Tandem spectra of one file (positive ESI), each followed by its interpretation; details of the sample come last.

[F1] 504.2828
strong (>30%): 70.066 [C4H8N+]
medium (5-30%): 147.077 [C5H11N2O3+] 130.050 [C5H8NO3+] 230.114 [C9H16N3O4+] 72.082 [C4H10N+] 226.119 [C10H16N3O3+] 263.140 [C14H19N2O3+] 244.130 [C10H18N3O4+] 86.097 [C5H12N+] 84.045 [C4H6NO+] 248.125 [C9H18N3O5+] 340.163 [C14H22N5O5+ loss of C11H16O] 150.059 74.061 [C3H8NO+] 129.103 [C6H13N2O+] 183.150 [C10H19N2O+] 84.081 [C5H10N+] 110.072 [C5H8N3+] 101.072 [C4H9N2O+] 213.088 [C9H13N2O4+] 211.145 [C11H19N2O2+] 115.087 [C5H11N2O+]
Identity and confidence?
Tentative composition C25H38N5O6+. The call may need more than this one scan. (p = 0.55). Observed at 461 s.

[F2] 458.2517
strong (>30%): 70.066 [C4H8N+] 430.258 [C21H32N7O3+ loss of CO] 458.252 [C22H32N7O4+ precursor]
medium (5-30%): 169.109 [C7H13N4O+] 86.097 [C5H12N+] 112.088 [C5H10N3+] 155.082 [C7H11N2O2+] 197.104 [C8H13N4O2+] 157.109 [C6H13N4O+] 183.150 [C10H19N2O+] 127.087 [C6H11N2O+] 84.082 [C5H10N+] 72.082 [C4H10N+] 129.103 [C6H13N2O+] 413.230 [C21H29N6O3+ loss of CH3NO] 217.134 [C13H17N2O+] 154.098 [C7H12N3O+] 147.077 [C5H11N2O3+] 115.087 [C5H11N2O+] 130.050 [C5H8NO3+] 311.184 [C13H23N6O3+ loss of C9H9NO]
weak (<5%): 248.124
What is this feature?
Tentative composition C22H32N7O4+. Likely class: Carboxylic acids and derivatives. (p = 0.80). Observed at 469 s.
Candidates for C22H31N7O4 [M+H]+, with the chance of each: N=C(N)NCCCC1NC(=O)CNC(=O)C2CCCN2C(=O)C(Cc2ccccc2)NC1=O (in silico): 8% | N=C(N)NCCCC1NC(=O)C(Cc2ccccc2)NC(=O)C2CCCN2C(=O)CNC1=O (in silico): 4% | something else: 88%

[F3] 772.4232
strong (>30%): 70.066 [C4H8N+] 183.150 [C10H19N2O+] 155.082 [C7H11N2O2+]
medium (5-30%): 337.224 [C17H29N4O3+] 120.081 [C8H10N+] 72.082 [C4H10N+] 136.076 [C8H10NO+] 233.129 [C13H17N2O2+] 86.097 [C5H12N+] 261.124 [C14H17N2O3+] 204.139 [C13H18NO+] 252.135 [C12H18N3O3+] 365.219 115.087 [C5H11N2O+] 132.077 [C4H10N3O2+] 217.134 [C13H17N2O+] 245.129 [C14H17N2O2+] 243.109
weak (<5%): 127.087 [C6H11N2O+] 240.171 [C12H22N3O2+] 129.103 226.083
What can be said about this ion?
Tentative composition C33H58N9O12+. This ion alone may not settle the call. (p = 0.69). Observed at 463 s.

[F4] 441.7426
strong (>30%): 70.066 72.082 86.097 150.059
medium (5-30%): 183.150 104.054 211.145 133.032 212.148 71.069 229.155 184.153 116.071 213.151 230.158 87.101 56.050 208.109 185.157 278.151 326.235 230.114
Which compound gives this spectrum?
Small ions: 116.071 C5H10NO2+, 86.097 C5H12N+. Observed at 464 s.

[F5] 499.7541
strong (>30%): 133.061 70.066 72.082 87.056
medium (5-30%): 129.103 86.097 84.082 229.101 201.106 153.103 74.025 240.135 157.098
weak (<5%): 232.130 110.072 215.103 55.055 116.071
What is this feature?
Small ions: 157.098 C7H13N2O2+, 153.103 C8H13N2O+, 129.103 C6H13N2O+, 87.056 C3H7N2O+, 86.097 C5H12N+, 84.082 C5H10N+. Observed at 468 s.

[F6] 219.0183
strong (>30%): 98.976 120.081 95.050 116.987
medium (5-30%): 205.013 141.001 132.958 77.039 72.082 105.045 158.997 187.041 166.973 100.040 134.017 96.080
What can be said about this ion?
Small ions: 105.045 C6H5N2+, 100.040 C4H6NO2+. Observed at 465 s.

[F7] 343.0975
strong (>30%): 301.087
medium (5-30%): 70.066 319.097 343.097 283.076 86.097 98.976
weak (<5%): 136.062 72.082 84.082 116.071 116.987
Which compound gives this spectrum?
Tentative formulas, best first: C14H19N2O6S+, score 0.12. Mass differences fit C2H2O to 301.087, C2H4O2 to 283.076. Small ions: 86.097 C5H12N+. Observed at 467 s.

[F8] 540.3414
strong (>30%): 70.066 [C4H8N+] 86.097 [C5H12N+] 215.140 [C10H19N2O3+]
medium (5-30%): 183.150 [C10H19N2O+] 200.140 [C9H18N3O2+] 211.145 [C11H19N2O2+] 427.256 [C20H35N4O6+ loss of C6H11NO] 330.203 [C15H28N3O5+] 155.118 [C8H15N2O+] 126.055 [C6H8NO2+] 98.061 [C5H8NO+] 72.082 [C4H10N+]
weak (<5%): 308.198 [C16H26N3O3+] 74.061 [C3H8NO+] 183.114 [C9H15N2O2+] 84.045 84.082 229.155 141.103 195.114
Which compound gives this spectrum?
[M+H]+ of C26H45N5O7; a weak lead is CCC(C)C(N)C(=O)N1CCCC1C(=O)N1CCCC1C(=O)NC(CC(C)C)C(=O)NC(C(=O)O)C(C)O or something close to it. Likely class: Polypeptides. (p = 0.52). Observed at 462 s.
Candidates for C26H45N5O7 [M+H]+, with the chance of each: CCC(C)C(N)C(=O)N1CCCC1C(=O)N1CCCC1C(=O)NC(CC(C)C)C(=O)NC(C(=O)O)C(C)O: 28% | CCC(C)C(N)C(=O)N1CCCC1C(=O)N1CCCC1C(=O)NC(C(=O)NC(C(=O)O)C(C)O)C(C)CC (in silico): 3% | CC(C)CC(N)C(=O)N1CCCC1C(=O)N1CCCC1C(=O)NC(CC(C)C)C(=O)NC(C(=O)O)C(C)O (in silico): 3% | something else: 66%

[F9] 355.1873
strong (>30%): 70.066 [C4H8N+] 355.188 [C17H27N2O6+ precursor] 211.145 [C11H19N2O2+ loss of C6H8O4] 319.166 [C17H23N2O4+ loss of 2 H2O] 309.181 [C16H25N2O4+ loss of CH2O2] 73.048
medium (5-30%): 285.010 212.129 [C11H18NO3+ loss of C6H9NO3] 91.058 194.118 [C11H16NO2+ loss of C6H11NO4] 116.071 [C5H10NO2+] 72.082 [C4H10N+] 86.097 [C5H12N+] 139.087 [C7H11N2O+] 213.124 [C10H17N2O3+ loss of C7H10O3] 97.029 [C5H5O2+] 167.082 [C8H11N2O2+ loss of C9H16O4] 84.082 [C5H10N+] 221.129 [C12H17N2O2+ loss of C5H10O4] 223.145 [C12H19N2O2+ loss of C5H8O4]
weak (<5%): 197.129 [C10H17N2O2+ loss of C7H10O4] 183.150
Which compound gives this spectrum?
Likely formula C17H26N2O6 ([M+H]+, ion C17H27N2O6+). (p = 0.84). Observed at 463 s.
Candidates for C17H26N2O6 [M+H]+, with the chance of each: CC(C)CC1C(=O)N2CCCC2C2(O)OC(C(=O)O)(C(C)C)C(=O)N12: 48% | something else: 52%

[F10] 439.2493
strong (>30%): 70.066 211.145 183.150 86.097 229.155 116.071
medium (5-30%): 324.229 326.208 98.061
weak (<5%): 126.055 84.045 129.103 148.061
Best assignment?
Small ions: 116.071 C5H10NO2+, 98.061 C5H8NO+, 86.097 C5H12N+. Observed at 461 s.

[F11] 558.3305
strong (>30%): 360.193 [C19H26N3O4+ loss of C10H18N2O2] 70.066 [C4H8N+] 263.140 [C14H19N2O3+]
medium (5-30%): 72.082 [C4H10N+] 126.056 [C6H8NO2+] 98.061 [C5H8NO+] 171.150 [C9H19N2O+]
weak (<5%): 229.156 [C11H21N2O3+] 195.114 [C10H15N2O2+] 199.145 [C10H19N2O2+] 86.097 120.081 181.098 166.087 110.072 213.123
Identity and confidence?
[M+H]+ of C29H43N5O6; a weak lead is CC(C)C(N)C(=O)NC(C(=O)N1CCCC1C(=O)N1CCCC1C(=O)NC(Cc1ccccc1)C(=O)O)C(C)C or something close to it. Likely class: Polypeptides. (p = 0.66). Observed at 462 s.
Candidates for C29H43N5O6 [M+H]+, with the chance of each: CC(C)C(N)C(=O)NC(C(=O)N1CCCC1C(=O)N1CCCC1C(=O)NC(Cc1ccccc1)C(=O)O)C(C)C: 66% | something else: 34%

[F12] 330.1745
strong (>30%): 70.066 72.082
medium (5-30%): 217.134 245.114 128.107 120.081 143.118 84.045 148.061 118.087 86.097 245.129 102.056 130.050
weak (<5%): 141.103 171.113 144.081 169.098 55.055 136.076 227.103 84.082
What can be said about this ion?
Small ions: 148.061 C5H10NO4+, 143.118 C7H15N2O+, 130.050 C5H8NO3+, 128.107 C7H14NO+, 120.081 C8H10N+, 118.087 C5H12NO2+, 102.056 C4H8NO2+, 86.097 C5H12N+, 84.045 C4H6NO+. Observed at 463 s.

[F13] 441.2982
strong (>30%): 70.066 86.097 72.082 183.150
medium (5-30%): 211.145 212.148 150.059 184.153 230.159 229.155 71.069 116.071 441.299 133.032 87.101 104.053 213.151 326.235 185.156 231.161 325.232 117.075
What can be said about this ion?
Small ions: 116.071 C5H10NO2+, 86.097 C5H12N+. Observed at 462 s.

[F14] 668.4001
strong (>30%): 70.066 [C4H8N+] 183.150 [C10H19N2O+] 86.097 [C5H12N+]
medium (5-30%): 211.145 [C11H19N2O2+] 308.197 [C16H26N3O3+] 229.155 [C11H21N2O3+] 555.316 [C25H43N6O8+ loss of C6H11NO] 98.061 [C5H8NO+] 248.125 [C9H18N3O5+] 212.103 [C9H14N3O3+] 126.055 [C6H8NO2+] 421.282 147.077 [C5H11N2O3+]
weak (<5%): 458.263 [C20H36N5O7+] 668.397 [C31H54N7O9+ precursor] 312.192 195.113 [C10H15N2O2+] 440.252 130.050 391.236 167.118
What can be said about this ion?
[M+H]+ of C31H53N7O9; a weak lead is CCC(C)C(N)C(=O)N1CCCC1C(=O)N1CCCC1C(=O)NC(CC(C)C)C(=O)NC(C(=O)NC(CCC(N)=O)C(=O)O)C(C)O or something close to it. Likely class: Polypeptides. (p = 0.52). Observed at 463 s.
Candidates for C31H53N7O9 [M+H]+, with the chance of each: CCC(C)C(N)C(=O)N1CCCC1C(=O)N1CCCC1C(=O)NC(CC(C)C)C(=O)NC(C(=O)NC(CCC(N)=O)C(=O)O)C(C)O: 20% | something else: 80%

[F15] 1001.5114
strong (>30%): 70.066 [C4H8N+] 155.082 [C7H11N2O2+] 230.114 [C9H16N3O4+] 183.150 [C10H19N2O+] 337.224 136.076 [C8H10NO+]
medium (5-30%): 252.135 [C12H18N3O3+] 233.129 [C13H17N2O2+] 1001.510 [C50H69N10O12+ precursor] 594.326 261.124 [C14H17N2O3+] 211.144 365.218 [C17H33O8+] 127.087 [C6H11N2O+] 823.851 240.171 [C12H22N3O2+] 864.710 245.129 [C14H17N2O2+] 956.983
weak (<5%): 963.720 293.066 838.568
Which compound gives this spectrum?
[M+H]+ of C50H68N10O12; a weak lead is CCC(C)C(NC(=O)C1CCCN1C(=O)CNC(=O)C1CCCN1C(=O)C(Cc1ccccc1)NC(=O)C1CCCN1C(=O)C(N)Cc1ccc(O)cc1)C(=O)N1CCCC1C(=O)NC(CC(N)=O)C(=O)O or something close to it. (p = 0.51). Observed at 464 s.
Candidates for C50H68N10O12 [M+H]+, with the chance of each: CCC(C)C(NC(=O)C1CCCN1C(=O)CNC(=O)C1CCCN1C(=O)C(Cc1ccccc1)NC(=O)C1CCCN1C(=O)C(N)Cc1ccc(O)cc1)C(=O)N1CCCC1C(=O)NC(CC(N)=O)C(=O)O: 41% | something else: 59%

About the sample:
Species: Pseudomonas fluorescens
Mass spectrometer: Q Exactive
Preparation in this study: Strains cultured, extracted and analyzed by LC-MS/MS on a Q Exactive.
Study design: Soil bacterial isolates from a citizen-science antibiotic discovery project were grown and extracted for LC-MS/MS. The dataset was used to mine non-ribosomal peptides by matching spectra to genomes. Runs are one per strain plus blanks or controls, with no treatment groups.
Sample metadata: strain: FW300-N2E3
Dataset: Tiny Earth JGI strains Batch 1
